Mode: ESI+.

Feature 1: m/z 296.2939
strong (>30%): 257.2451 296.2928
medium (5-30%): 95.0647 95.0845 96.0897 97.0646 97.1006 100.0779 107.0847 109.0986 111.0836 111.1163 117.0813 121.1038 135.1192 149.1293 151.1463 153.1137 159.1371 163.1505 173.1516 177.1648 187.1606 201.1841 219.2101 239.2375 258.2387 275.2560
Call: Fragments with one fitting formula: 111.1163 C8H15+, 97.1006 C7H13+. No formula scored well. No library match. Retention time: 7.5 min.

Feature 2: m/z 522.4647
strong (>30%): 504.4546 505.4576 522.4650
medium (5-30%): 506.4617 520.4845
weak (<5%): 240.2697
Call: Neutral losses: H2O to 504.4546. Tentative formulas, best first: C31H60N3O3+ 0.10. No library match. Retention time: 8.0 min.

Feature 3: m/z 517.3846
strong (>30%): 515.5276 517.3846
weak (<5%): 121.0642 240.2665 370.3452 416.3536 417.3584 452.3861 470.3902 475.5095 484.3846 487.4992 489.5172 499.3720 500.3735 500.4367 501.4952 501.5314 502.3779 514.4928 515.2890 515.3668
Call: The ion is C30H54NaO5+. This scan alone may not settle the call. Retention time: 8.2 min.

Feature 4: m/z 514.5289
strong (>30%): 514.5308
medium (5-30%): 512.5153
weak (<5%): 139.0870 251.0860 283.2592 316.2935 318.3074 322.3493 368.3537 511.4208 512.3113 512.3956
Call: Tentative formulas, best first: C36H68N+ 0.19. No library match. Retention time: 8.6 min.

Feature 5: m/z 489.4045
strong (>30%): 138.0932 190.0840 207.1110 [C11H15N2O2+] 439.3549 440.3521 [C29H46NO2+ (loss of CH7NO)] 457.3745 [C29H49N2O2+ (loss of CH4O)] 489.4038 [C30H53N2O3+ precursor]
medium (5-30%): 164.0706 [C9H10NO2+] 176.1065 [C11H14NO+] 179.1193 [C10H15N2O+] 188.1051 [C12H14NO+] 189.1033 [C11H13N2O+] 193.0978 [C10H13N2O2+] 204.1038 218.1031 278.2820 [C19H36N+] 320.2648 320.2948 [C21H38NO+ (loss of C9H15NO2)] 412.3474 422.3337 441.3589 458.3769 469.4034 471.3946 [C30H51N2O2+ (loss of H2O)] 472.3895 486.5011 487.4641 487.4930
Call: Ion formula probably C30H53N2O3+. Another ion of the same compound would help confirm this. Estimated probability 0.64. Retention time: 8.7 min.

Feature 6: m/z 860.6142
strong (>30%): 146.9812 649.5179 650.5200 675.5316 773.5090 [C45H74O8P+ (loss of C5H13N)] 860.6135 [C50H87NO8P+ precursor]
medium (5-30%): 114.1267 [C7H16N+] 164.9932 [C4H6O5P+] 212.1018 341.2986 627.5363 [C41H71O4+] 628.5287 [C40H70NO4+] 651.5237 653.5584 654.5474 676.5377 677.5401 774.5071 [C44H73NO8P+ (loss of C6H14)] 799.5278 800.5283 858.5953
weak (<5%): 147.9862 184.0747 489.2343 627.4908 774.4016 775.5145 801.5309
Call: Ion formula probably C50H87NO8P+. This scan alone may not settle the call. Estimated probability 0.62. Retention time: 9.0 min.

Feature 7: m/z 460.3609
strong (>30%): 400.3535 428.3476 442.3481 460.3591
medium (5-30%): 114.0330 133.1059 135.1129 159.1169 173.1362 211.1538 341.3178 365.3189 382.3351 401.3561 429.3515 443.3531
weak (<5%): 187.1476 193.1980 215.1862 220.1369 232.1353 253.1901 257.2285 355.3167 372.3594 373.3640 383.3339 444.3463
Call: Fragments with one fitting formula: 159.1169 C12H15+. Tentative formulas, best first: C29H50NOS+ 0.12. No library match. Retention time: 9.2 min.

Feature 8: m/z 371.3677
strong (>30%): 95.0824 107.0864 [C8H11+] 109.1003 [C8H13+] 121.1005 [C9H13+] 123.1165 [C9H15+] 135.1165 [C10H15+] 137.1292 149.1328 [C11H17+] 163.1479 [C12H19+] 189.1655
medium (5-30%): 107.0585 117.0647 123.1001 133.0933 147.1130 151.1502 175.1537 177.1639 [C13H21+ (loss of C14H26)] 191.1760 193.2001 203.1775 [C15H23+ (loss of C12H24)] 207.1957 217.1968 231.2100 [C17H27+ (loss of C10H20)] 245.2291 247.2366 259.2384 261.2633
Call: Ion formula probably C27H47+. Estimated probability 0.80. Retention time: 9.4 min.

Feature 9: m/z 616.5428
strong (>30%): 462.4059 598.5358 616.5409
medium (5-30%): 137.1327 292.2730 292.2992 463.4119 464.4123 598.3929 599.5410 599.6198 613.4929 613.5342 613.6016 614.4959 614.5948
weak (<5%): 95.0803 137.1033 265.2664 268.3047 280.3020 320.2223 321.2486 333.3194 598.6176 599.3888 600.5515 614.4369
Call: Neutral losses: H2O to 598.5358. Fragments with one fitting formula: 137.1327 C10H17+. No formula scored well. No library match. Retention time: 9.6 min.

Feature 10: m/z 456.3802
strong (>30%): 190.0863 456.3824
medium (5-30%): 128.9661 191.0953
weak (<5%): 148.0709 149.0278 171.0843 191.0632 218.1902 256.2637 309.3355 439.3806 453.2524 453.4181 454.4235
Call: Tentative formulas, best first: C30H50NO2+ 0.44. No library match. Retention time: 10.0 min.

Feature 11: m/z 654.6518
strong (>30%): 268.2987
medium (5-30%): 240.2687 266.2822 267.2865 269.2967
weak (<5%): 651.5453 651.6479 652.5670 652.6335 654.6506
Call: Tentative formulas, best first: C45H84NO+ 0.73. If right, neutral C45H80O, [M+NH4]+. Under C45H84NO+: fragments: 268.2987 C18H38N+, 266.2822 C18H36N+, 240.2687 C16H34N+. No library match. Retention time: 10.4 min.

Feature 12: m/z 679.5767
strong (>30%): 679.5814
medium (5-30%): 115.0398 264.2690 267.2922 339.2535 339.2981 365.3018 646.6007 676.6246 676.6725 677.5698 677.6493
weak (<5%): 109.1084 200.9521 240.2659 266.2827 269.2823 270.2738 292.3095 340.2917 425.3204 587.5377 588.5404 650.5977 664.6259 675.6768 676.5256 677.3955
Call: No formula scored well. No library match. Retention time: 10.5 min.

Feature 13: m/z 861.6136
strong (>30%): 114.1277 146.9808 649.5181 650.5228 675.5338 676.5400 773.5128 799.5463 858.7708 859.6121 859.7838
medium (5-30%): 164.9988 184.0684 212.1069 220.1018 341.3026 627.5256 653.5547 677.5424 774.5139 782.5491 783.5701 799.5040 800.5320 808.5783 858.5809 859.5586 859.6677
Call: Neutral losses: C6H6 to 783.5701. Fragments with one fitting formula: 114.1277 C7H16N+. No formula scored well. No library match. Retention time: 10.5 min.

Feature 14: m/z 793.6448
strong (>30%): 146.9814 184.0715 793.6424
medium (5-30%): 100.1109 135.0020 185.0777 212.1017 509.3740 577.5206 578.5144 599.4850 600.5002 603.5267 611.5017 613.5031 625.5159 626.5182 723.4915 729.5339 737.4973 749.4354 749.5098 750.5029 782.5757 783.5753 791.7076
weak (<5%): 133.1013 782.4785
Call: Fragments with one fitting formula: 133.1013 C10H13+, 100.1109 C6H14N+. No formula scored well. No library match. Retention time: 10.6 min.

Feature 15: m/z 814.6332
strong (>30%): 146.9830 [C4H4O4P+] 184.0745 212.1051
medium (5-30%): 114.1278 [C7H16N+] 185.0747 213.1111 578.5209 [C33H73NO4P+] 600.5052 [C35H71NO4P+] 605.5571 [C36H78O4P+] 627.5290 751.5302 752.5362 810.6058 811.6075 812.5995 812.6486 814.6396 [C46H89NO8P+ precursor]
weak (<5%): 135.1188 164.9952 186.0776 599.5055 627.4548 628.5117 628.5496 723.4794 724.5074 751.4830 811.4825
Call: Probably PC 38:2, C46H88NO8P, as [M+H]+. Estimated probability 0.89. Retention time: 11.1 min.

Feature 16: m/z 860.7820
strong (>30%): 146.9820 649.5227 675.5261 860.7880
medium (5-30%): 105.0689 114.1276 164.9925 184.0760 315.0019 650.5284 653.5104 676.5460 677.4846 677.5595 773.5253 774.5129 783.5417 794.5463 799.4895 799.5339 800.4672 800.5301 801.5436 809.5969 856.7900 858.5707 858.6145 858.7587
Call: Fragments with one fitting formula: 114.1276 C7H16N+. No formula scored well. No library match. Retention time: 11.2 min.

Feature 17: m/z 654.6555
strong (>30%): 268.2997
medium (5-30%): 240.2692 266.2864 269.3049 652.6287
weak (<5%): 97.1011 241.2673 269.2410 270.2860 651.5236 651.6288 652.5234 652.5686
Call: Tentative formulas, best first: C45H84NO+ 0.57. If right, neutral C45H80O, [M+NH4]+. Under C45H84NO+: main product ions: 268.2997 C18H38N+, 240.2692 C16H34N+. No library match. Retention time: 11.4 min.

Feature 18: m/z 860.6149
strong (>30%): 146.9826 [C4H4O4P+] 649.5210 675.5362 860.6165 [C50H87NO8P+ precursor]
medium (5-30%): 114.1271 [C7H16N+] 145.1065 164.9938 [C4H6O5P+] 184.0738 469.2610 625.4920 [C37H70O5P+] 627.5203 649.4782 650.4980 651.5202 676.5317 749.5188 [C47H74O5P+ (loss of C3H13NO3)] 773.4990 774.5162 794.5565 796.4453 799.5073 800.4891 800.5533 [C47H79NO7P+ (loss of C3H8O)] 809.5887 856.7637 857.7991 858.5924 858.7739
Call: A weak lead: PC 42:6;O, C50H88NO9P, [M+H-H2O]+. Estimated probability 0.61. Retention time: 11.4 min.

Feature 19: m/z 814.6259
strong (>30%): 146.9814 184.0723 [C5H15NO4P+] 212.1041 [C7H19NO4P+]
medium (5-30%): 147.9828 185.0773 213.1069 599.5035 605.5516 [C39H73O4+] 606.5554 [C35H77NO4P+] 627.4778 627.5364 628.5264 751.5179 798.7554 799.7501 810.5953 811.6005 812.6039
weak (<5%): 114.1278 164.9954 [C4H6O5P+] 467.2529 600.5019 626.5171 723.5023 724.5071 752.5115 798.6838 810.5042
Call: Probably PC 38:2, C46H88NO8P, as [M+H]+. Estimated probability 0.89. Retention time: 12.0 min.

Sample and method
Source given for the study: animalia
Acquired on: maXis
Preparation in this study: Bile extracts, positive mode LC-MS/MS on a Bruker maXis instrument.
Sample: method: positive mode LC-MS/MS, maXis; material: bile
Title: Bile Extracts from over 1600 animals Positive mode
Tags: Bile Acids, Animals, Bile Salts
